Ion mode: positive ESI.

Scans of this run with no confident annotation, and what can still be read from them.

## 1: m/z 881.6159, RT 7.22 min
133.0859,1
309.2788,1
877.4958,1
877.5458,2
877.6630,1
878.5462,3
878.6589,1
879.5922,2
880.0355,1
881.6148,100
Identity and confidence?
Low-mass fragments fit 133.0859 C6H13O3+.

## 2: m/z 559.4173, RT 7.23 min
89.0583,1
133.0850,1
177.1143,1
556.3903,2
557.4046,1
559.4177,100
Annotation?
Best ion formula, uncertain: C29H60NaO8+. This scan alone may not settle the call.

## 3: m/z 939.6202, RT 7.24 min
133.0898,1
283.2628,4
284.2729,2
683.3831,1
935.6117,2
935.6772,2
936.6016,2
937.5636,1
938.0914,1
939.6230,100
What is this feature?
Best ion formula, uncertain: C46H92NaO17+. This scan alone may not settle the call.

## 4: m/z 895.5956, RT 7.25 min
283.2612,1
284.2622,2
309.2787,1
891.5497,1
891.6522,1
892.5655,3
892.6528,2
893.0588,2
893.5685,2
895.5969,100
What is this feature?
Best ion formula, uncertain: C44H88NaO16+. Another ion of the same compound would help confirm this.

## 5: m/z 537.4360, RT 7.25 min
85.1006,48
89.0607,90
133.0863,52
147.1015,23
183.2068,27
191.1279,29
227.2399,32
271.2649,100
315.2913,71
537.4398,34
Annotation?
Best ion formula, uncertain: C29H61O8+. Another ion of the same compound would help confirm this.

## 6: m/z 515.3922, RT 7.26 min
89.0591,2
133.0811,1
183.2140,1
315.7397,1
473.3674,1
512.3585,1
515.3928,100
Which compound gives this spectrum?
Best ion formula, uncertain: C27H56NaO7+. This scan alone may not settle the call.

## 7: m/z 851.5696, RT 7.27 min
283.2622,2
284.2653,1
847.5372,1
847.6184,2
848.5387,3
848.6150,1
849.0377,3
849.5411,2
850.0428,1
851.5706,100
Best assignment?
Best ion formula, uncertain: C42H84NaO15+. Another ion of the same compound would help confirm this.

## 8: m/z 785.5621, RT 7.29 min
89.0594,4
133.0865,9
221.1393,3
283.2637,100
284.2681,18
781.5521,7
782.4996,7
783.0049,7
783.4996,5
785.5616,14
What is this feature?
[M+H]+ of C40H80O14; a weak lead is CCCCCCCCCCCCCCCC(=O)OCCOCCOCCOCCOCCOCCOCCOCCOCCOCCOCCOCCO or something close to it.
Ranked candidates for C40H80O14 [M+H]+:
  CCCCCCCCCCCCCCCC(=O)OCCOCCOCCOCCOCCOCCOCCOCCOCCOCCOCCOCCO 67%
  something else 33%
Fragment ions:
  785.5616 = precursor
  283.2637 = C18H35O2+
  133.0865 = C6H13O3+
  89.0594 = C4H9O2+
